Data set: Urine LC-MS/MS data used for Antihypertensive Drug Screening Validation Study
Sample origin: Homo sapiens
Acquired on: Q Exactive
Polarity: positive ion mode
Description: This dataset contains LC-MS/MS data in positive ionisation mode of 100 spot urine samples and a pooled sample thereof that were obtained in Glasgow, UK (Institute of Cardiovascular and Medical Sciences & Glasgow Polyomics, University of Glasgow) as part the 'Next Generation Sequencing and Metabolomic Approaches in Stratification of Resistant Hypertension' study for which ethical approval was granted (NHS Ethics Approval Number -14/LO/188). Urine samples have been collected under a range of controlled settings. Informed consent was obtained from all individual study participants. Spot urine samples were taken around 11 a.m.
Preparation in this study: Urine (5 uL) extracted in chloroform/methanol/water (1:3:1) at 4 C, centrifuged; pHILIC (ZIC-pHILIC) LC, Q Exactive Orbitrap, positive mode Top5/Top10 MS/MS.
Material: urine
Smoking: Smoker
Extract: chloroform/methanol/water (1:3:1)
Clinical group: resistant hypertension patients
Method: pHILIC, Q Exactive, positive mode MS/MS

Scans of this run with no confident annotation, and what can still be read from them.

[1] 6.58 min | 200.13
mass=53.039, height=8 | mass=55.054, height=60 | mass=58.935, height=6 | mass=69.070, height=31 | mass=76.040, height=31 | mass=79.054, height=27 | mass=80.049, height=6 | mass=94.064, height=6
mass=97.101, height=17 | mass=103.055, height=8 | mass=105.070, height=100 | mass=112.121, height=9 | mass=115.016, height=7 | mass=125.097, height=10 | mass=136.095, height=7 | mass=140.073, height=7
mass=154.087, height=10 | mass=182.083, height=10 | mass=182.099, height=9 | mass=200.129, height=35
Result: Low-mass fragments fit 97.101 C7H13+, 76.040 C2H6NO2+, 69.070 C5H9+, 55.054 C4H7+, 53.039 C4H5+.

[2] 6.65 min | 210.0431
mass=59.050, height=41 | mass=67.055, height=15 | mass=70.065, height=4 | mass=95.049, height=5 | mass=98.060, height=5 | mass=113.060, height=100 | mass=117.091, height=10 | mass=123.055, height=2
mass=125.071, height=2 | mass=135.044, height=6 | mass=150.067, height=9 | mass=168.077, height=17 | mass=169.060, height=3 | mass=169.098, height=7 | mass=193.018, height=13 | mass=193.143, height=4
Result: Low-mass fragments fit 67.055 C5H7+, 59.050 C3H7O+.

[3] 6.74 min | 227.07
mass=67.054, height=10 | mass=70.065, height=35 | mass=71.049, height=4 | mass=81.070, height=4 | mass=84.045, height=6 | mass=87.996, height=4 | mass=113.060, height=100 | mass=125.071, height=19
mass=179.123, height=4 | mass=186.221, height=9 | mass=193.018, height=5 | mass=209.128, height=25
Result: Low-mass fragments fit 125.071 C6H9N2O+, 84.045 C4H6NO+, 70.065 C4H8N+, 67.054 C5H7+. Possible markers: 70.065 (proline immonium).

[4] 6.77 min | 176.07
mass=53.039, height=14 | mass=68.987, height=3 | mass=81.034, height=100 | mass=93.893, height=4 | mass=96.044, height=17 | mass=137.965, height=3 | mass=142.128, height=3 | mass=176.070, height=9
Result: Low-mass fragments fit 96.044 C5H6NO+, 81.034 C5H5O+, 53.039 C4H5+.

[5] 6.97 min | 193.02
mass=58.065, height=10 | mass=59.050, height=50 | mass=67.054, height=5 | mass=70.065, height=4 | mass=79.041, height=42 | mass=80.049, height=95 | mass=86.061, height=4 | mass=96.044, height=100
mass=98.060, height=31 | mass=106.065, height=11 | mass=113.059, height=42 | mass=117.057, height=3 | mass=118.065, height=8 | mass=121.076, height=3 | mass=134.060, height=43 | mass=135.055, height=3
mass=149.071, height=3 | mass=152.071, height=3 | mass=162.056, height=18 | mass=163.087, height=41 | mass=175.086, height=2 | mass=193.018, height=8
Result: Unassigned.

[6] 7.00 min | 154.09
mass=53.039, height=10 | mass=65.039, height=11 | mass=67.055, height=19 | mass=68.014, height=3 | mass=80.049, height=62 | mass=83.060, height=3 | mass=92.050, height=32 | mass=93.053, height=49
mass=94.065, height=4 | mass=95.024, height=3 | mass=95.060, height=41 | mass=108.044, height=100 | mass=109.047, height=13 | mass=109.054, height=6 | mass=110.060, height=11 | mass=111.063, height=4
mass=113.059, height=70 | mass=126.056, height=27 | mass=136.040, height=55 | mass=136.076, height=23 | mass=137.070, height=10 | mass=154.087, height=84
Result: Not annotated.

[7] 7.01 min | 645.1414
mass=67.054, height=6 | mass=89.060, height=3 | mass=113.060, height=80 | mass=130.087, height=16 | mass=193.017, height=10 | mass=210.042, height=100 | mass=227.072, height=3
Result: Low-mass fragments fit 113.060 C6H9O2+, 67.054 C5H7+.

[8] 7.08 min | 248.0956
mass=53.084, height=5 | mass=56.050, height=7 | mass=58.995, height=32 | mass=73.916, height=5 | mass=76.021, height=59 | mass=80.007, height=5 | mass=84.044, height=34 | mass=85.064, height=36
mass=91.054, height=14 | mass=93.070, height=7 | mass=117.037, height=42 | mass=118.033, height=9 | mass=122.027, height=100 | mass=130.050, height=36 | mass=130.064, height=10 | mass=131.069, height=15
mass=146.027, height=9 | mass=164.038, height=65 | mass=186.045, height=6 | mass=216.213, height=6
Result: Low-mass fragments fit 130.050 C5H8NO3+, 93.070 C7H9+, 91.054 C7H7+, 85.064 C5H9O+, 84.044 C4H6NO+, 56.050 C3H6N+. Possible markers: 84.044 (glutamate or glutamine fragment).

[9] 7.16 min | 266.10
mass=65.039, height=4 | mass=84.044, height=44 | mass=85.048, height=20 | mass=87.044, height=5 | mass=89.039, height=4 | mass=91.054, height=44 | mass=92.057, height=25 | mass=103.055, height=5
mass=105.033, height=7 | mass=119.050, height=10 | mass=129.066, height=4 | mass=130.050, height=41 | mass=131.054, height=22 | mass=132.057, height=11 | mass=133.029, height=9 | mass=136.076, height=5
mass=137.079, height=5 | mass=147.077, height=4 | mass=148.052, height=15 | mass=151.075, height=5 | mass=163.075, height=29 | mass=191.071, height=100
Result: Low-mass fragments fit 130.050 C5H8NO3+, 103.055 C8H7+, 91.054 C7H7+, 87.044 C4H7O2+, 84.044 C4H6NO+. Possible markers: 91.054 (benzyl or tropylium), 84.044 (glutamate or glutamine fragment).

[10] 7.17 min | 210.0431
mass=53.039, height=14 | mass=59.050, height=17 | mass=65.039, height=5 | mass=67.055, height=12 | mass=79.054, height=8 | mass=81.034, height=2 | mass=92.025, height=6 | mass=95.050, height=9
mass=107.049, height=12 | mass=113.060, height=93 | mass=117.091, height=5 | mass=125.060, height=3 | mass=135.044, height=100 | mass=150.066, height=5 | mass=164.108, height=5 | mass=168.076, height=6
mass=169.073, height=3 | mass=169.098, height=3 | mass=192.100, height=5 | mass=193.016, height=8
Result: Low-mass fragments fit 107.049 C7H7O+, 95.050 C6H7O+, 79.054 C6H7+, 67.055 C5H7+, 59.050 C3H7O+, 53.039 C4H5+.

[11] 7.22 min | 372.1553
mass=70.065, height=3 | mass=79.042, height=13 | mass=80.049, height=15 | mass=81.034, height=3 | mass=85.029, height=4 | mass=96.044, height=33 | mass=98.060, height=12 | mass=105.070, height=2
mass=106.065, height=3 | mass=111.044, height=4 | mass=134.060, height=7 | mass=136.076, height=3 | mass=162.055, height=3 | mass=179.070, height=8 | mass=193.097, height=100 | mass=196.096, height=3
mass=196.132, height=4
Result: Low-mass fragments fit 134.060 C8H8NO+, 98.060 C5H8NO+, 96.044 C5H6NO+, 80.049 C5H6N+.

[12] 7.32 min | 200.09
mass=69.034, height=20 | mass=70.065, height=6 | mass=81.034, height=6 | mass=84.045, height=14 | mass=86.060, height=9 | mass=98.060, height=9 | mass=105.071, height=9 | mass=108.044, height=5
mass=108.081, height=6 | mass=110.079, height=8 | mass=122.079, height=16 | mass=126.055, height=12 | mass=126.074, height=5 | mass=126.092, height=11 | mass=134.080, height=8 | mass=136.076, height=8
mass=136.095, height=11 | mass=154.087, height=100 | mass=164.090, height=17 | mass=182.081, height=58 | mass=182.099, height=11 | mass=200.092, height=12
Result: Low-mass fragments fit 136.076 C8H10NO+, 108.081 C7H10N+, 108.044 C6H6NO+, 98.060 C5H8NO+, 86.060 C4H8NO+, 84.045 C4H6NO+, 81.034 C5H5O+, 70.065 C4H8N+, 69.034 C4H5O+.

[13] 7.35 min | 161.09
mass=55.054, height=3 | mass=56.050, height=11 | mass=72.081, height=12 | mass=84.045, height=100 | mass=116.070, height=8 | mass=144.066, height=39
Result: Low-mass fragments fit 116.070 C5H10NO2+.

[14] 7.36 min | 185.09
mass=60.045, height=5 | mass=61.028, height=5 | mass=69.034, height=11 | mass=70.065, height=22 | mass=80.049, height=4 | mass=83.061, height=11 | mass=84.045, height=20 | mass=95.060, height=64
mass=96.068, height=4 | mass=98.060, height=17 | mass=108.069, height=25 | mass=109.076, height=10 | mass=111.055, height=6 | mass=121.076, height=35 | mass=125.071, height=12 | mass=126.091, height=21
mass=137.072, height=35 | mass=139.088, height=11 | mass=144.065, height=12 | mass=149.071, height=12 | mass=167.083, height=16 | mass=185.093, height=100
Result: Low-mass fragments fit 144.065 C6H10NO3+, 125.071 C6H9N2O+, 111.055 C5H7N2O+, 95.060 C5H7N2+, 80.049 C5H6N+, 70.065 C4H8N+, 61.028 C2H5O2+, 60.045 C2H6NO+. Possible markers: 70.065 (proline immonium).

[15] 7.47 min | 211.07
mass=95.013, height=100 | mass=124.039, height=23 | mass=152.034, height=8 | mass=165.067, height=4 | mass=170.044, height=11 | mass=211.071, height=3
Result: Low-mass fragments fit 152.034 C7H6NO3+, 124.039 C6H6NO2+, 95.013 C5H3O2+.

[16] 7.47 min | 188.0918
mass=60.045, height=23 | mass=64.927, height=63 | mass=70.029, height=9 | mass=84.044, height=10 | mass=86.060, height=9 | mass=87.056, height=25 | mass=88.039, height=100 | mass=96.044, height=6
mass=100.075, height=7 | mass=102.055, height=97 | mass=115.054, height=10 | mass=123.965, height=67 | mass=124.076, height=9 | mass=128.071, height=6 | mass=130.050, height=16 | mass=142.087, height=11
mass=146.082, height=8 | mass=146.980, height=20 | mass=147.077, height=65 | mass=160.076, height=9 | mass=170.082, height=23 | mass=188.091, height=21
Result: Low-mass fragments fit 147.077 C5H11N2O3+, 142.087 C7H12NO2+, 130.050 C5H8NO3+, 102.055 C4H8NO2+, 100.075 C5H10NO+, 96.044 C5H6NO+, 88.039 C3H6NO2+, 86.060 C4H8NO+, 84.044 C4H6NO+, 70.029 C3H4NO+, 60.045 C2H6NO+.

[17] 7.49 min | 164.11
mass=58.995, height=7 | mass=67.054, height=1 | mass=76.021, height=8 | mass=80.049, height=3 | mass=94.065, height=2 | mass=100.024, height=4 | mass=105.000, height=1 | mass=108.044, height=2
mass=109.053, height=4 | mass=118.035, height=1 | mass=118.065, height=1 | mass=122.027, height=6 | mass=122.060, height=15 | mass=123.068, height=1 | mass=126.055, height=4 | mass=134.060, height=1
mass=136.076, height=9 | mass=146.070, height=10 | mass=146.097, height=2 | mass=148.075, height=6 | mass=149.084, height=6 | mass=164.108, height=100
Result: Unknown.

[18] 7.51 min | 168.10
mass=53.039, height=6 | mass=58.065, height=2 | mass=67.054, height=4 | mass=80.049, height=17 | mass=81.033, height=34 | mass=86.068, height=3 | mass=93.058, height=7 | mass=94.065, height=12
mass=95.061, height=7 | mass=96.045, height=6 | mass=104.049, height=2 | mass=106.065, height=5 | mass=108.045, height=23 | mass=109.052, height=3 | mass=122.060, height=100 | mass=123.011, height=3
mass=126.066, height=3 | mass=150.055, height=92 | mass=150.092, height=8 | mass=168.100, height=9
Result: Low-mass fragments fit 122.060 C7H8NO+, 108.045 C6H6NO+, 96.045 C5H6NO+, 95.061 C5H7N2+, 94.065 C6H8N+, 81.033 C5H5O+, 80.049 C5H6N+.

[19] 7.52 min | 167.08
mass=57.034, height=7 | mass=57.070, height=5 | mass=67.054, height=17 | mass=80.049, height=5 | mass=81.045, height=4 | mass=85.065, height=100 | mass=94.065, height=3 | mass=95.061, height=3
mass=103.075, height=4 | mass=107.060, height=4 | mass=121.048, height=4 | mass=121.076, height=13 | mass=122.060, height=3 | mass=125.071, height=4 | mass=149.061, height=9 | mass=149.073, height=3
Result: Low-mass fragments fit 121.076 C7H9N2+, 85.065 C5H9O+, 67.054 C5H7+, 57.070 C4H9+, 57.034 C3H5O+.

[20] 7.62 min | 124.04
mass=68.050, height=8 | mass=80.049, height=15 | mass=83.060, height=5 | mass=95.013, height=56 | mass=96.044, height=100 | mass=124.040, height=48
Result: Low-mass fragments fit 96.044 C5H6NO+, 95.013 C5H3O2+, 80.049 C5H6N+, 68.050 C4H6N+.

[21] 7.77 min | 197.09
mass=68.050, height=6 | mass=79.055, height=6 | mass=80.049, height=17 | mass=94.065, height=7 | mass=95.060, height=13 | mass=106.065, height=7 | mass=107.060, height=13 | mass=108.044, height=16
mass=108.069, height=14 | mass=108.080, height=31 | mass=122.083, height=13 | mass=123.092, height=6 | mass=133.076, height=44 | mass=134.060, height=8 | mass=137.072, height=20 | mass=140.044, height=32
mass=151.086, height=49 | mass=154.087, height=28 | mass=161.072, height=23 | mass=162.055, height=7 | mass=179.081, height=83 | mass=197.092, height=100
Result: Low-mass fragments fit 151.086 C8H11N2O+, 134.060 C8H8NO+, 133.076 C8H9N2+, 108.080 C7H10N+, 95.060 C5H7N2+, 94.065 C6H8N+, 80.049 C5H6N+, 68.050 C4H6N+.

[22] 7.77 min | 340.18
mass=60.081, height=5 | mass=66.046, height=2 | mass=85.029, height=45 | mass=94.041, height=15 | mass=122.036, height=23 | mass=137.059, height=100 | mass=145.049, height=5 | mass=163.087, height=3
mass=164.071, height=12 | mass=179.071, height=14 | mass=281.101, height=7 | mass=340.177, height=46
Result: Low-mass fragments fit 85.029 C4H5O2+, 60.081 C3H10N+. Possible markers: 85.029 (the acylcarnitine marker).
